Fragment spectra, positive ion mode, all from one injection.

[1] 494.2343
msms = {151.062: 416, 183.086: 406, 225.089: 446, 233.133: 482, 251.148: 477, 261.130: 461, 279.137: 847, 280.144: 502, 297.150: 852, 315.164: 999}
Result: Tentative composition C25H36NO9+. A better scan would help confirm this. Estimated probability 0.77. Observed at 2.9 min.
Assigned peaks: 183.086: C6H15O6+ | 225.089: C15H13O2+ | 233.133: C18H17+ | 251.148: C11H23O6+ | 297.150: C19H21O3+ | 315.164: C12H27O9+

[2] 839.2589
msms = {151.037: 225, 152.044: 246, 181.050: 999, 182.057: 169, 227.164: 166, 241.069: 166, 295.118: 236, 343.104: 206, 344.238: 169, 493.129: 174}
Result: No confident formula. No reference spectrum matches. Observed at 3.3 min.

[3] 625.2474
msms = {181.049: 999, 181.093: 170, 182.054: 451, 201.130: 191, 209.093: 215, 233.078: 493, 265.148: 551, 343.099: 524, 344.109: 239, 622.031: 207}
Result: No confident formula. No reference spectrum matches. Observed at 3.4 min.

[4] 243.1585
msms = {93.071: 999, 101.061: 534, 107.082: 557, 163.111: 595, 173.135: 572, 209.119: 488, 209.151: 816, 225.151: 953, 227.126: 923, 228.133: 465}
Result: Tentative composition C13H23O4+. Observed at 3.8 min.

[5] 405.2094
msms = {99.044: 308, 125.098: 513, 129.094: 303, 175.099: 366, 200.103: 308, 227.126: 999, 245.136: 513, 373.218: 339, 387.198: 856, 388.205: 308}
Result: Losses from the precursor: H2O to 387.198. No confident formula. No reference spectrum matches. Observed at 4.0 min.

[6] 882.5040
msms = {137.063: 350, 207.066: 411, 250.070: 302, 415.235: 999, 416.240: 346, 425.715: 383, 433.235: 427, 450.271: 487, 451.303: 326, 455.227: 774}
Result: Tentative composition C42H76NO18+. Observed at 4.5 min.
Assigned peaks: 207.066: C11H11O4+ | 250.070: C12H12NO5+ | 433.235: C28H33O4+ | 450.271: C21H40NO9+ | 455.227: C23H35O9+

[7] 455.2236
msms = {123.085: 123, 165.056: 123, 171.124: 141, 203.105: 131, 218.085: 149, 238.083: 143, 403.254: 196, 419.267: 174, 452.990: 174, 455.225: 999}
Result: Tentative composition C21H36NaO9+. This ion alone may not settle the call. Much of the strong signal is not assigned to this ion. Observed at 4.5 min.

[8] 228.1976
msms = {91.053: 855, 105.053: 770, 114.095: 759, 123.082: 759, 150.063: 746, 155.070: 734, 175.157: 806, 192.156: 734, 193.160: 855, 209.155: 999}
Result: Tentative composition C13H26NO2+. A better scan would help confirm this. Much of the strong signal is not assigned to this ion. Observed at 4.6 min.

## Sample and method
Instrument: maXis
Sample: run type: blank; method: C18 positive ESI, maXis Q-TOF
Dataset: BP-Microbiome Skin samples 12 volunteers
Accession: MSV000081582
